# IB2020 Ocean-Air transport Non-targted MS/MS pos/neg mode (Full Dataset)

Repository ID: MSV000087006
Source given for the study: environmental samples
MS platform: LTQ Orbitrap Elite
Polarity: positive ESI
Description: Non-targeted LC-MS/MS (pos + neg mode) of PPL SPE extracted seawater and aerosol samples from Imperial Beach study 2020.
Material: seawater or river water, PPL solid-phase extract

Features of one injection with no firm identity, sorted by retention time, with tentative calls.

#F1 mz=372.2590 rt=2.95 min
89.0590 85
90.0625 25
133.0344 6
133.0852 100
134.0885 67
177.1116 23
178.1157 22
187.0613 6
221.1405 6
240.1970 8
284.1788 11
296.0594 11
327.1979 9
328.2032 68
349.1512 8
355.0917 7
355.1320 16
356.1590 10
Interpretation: [M+NH4]+ of C16H34O8; best candidate, uncertain: CCOCCOCCOCCOCCOCCOCCOCCO. Some main peaks are unassigned, so the spectrum may be mixed.

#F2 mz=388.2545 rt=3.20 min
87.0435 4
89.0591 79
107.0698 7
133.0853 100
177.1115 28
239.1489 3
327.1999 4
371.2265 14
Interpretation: Neutral losses: NH3 to 371.2265. Likely Octaethylene glycol, OCCOCCOCCOCCOCCOCCOCCOCCO (C16H34O9, [M+NH4]+). Likely class: Organooxygen compounds.
Structure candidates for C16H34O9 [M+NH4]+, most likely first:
  89% Octaethylene glycol, OCCOCCOCCOCCOCCOCCOCCOCCO
  11% not listed

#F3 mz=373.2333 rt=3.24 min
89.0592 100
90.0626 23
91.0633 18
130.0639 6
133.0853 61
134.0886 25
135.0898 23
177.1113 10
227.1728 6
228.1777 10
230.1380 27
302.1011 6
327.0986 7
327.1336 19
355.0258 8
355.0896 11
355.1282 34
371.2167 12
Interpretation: By mass alone: 133.0853 C6H13O3+, 89.0592 C4H9O2+.

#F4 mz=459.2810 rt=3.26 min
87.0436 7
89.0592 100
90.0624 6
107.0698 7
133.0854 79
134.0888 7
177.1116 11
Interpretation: Likely decaethylene glycol, OCCOCCOCCOCCOCCOCCOCCOCCOCCOCCO (C20H42O11, [M+H]+). Likely class: Organooxygen compounds.
Structure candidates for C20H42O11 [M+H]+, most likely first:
  72% decaethylene glycol, OCCOCCOCCOCCOCCOCCOCCOCCOCCOCCO
  28% not listed

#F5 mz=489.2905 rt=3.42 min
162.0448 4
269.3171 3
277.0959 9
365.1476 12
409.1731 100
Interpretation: The ion is C21H45O12+. This scan alone may not settle the call.

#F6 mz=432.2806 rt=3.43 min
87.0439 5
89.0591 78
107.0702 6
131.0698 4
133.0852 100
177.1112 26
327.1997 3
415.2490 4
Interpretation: Likely Nonaethylene glycol, OCCOCCOCCOCCOCCOCCOCCOCCOCCO (C18H38O10, [M+NH4]+). Likely class: Organooxygen compounds.
Structure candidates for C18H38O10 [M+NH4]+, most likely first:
  87% Nonaethylene glycol, OCCOCCOCCOCCOCCOCCOCCOCCOCCO
  13% not listed

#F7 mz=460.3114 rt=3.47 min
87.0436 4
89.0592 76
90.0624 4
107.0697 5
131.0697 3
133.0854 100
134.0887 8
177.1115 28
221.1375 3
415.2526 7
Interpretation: [M+NH4]+ of C20H42O10; best candidate, uncertain: PEG-10EO, CCOCCOCCOCCOCCOCCOCCOCCOCCOCCO. Likely class: Organooxygen compounds.
Structure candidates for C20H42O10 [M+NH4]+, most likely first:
  55% PEG-10EO, CCOCCOCCOCCOCCOCCOCCOCCOCCOCCO
  45% not listed

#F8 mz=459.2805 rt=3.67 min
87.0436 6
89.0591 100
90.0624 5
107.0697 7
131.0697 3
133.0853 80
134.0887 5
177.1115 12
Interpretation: Likely decaethylene glycol, OCCOCCOCCOCCOCCOCCOCCOCCOCCOCCO (C20H42O11, [M+H]+). Likely class: Organooxygen compounds.
Structure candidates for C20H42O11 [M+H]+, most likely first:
  72% decaethylene glycol, OCCOCCOCCOCCOCCOCCOCCOCCOCCOCCO
  28% not listed

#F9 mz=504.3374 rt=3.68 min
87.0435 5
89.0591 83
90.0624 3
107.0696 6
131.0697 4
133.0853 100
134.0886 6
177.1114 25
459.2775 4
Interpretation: [M+NH4]+ of C22H46O11; best candidate, uncertain: CCOCCOCCOCCOCCOCCOCCOCCOCCOCCOCCO. Likely class: Organooxygen compounds.
Structure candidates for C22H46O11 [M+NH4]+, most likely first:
  64% CCOCCOCCOCCOCCOCCOCCOCCOCCOCCOCCO
  3% OCCOCCOCCOCCOCCCCOCCOCCOCCOCCOCCO
  33% not listed

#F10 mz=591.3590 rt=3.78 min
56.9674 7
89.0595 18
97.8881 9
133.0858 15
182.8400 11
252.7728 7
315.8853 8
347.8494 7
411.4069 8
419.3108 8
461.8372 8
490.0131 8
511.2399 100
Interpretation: Tentative composition C26H55O14+.

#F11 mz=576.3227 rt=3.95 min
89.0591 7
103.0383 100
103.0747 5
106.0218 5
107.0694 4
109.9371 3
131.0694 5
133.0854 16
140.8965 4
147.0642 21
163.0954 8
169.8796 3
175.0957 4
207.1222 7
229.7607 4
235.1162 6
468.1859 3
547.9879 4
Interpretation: Likely formula C24H46O14 ([M+NH4]+, ion C24H50NO14+). Likely class: Carboxylic acids and derivatives.
Structure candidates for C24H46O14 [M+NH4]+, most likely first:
  27% COC(=O)CCOCCOCCOCCOCCOCCOCCOCCOCCOCCOCC(=O)O
  14% O=CCOCCOCCOCCOCCOCCOCCOCCOCCOCCOCCOCC(=O)O
  14% CC(=O)OCCOCCOCCOCCOCCOCCOCCOCCOCCOCCOCC(=O)O
  4% COC(=O)COCCOCCOCCOCCOCCOCCOCCOCCOCCOCC(=O)OC
  41% not listed

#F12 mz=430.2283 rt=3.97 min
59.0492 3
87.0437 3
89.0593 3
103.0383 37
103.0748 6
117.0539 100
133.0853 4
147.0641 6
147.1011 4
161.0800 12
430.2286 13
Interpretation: Likely COC(=O)COCCOCCOCCOCCOCCOCCOCC(=O)O (C17H32O11, [M+NH4]+). Likely class: Carboxylic acids and derivatives.
Structure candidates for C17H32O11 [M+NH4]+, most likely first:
  74% COC(=O)COCCOCCOCCOCCOCCOCCOCC(=O)O
  26% not listed

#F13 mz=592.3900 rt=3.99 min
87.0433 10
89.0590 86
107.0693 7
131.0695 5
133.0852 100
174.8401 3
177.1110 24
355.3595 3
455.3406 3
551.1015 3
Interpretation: Likely formula C26H54O13 ([M+NH4]+, ion C26H58NO13+). Likely class: Organooxygen compounds.
Structure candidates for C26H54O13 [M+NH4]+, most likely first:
  43% CCOCCOCCOCCOCCOCCOCCOCCOCCOCCOCCOCCOCCO
  5% OCCOCCOCCOCCOCCOCCCCOCCOCCOCCOCCOCCOCCO
  52% not listed

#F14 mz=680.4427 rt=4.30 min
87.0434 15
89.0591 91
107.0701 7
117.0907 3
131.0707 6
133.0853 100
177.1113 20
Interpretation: Likely formula C30H62O15 ([M+NH4]+, ion C30H66NO15+). Likely class: Organooxygen compounds.
Structure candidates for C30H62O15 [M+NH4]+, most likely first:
  43% CCOCCOCCOCCOCCOCCOCCOCCOCCOCCOCCOCCOCCOCCOCCO
  17% OCCOCCOCCOCCOCCOCCOCCCCOCCOCCOCCOCCOCCOCCOCCO
  40% not listed

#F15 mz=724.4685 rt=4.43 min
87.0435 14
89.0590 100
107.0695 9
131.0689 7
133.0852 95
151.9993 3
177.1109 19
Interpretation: Tentative composition C32H70NO16+.
Structure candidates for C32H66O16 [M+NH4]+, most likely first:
  11% OCCOCCOCCOCCOCCOCCOCCOCCCCOCCOCCOCCOCCOCCOCCOCCO (in silico)
  4% CCOCCOCCOCCOCCOCCOCCOCCOCCOCCOCCOCCOCCOCCOCCOCCO
  85% not listed
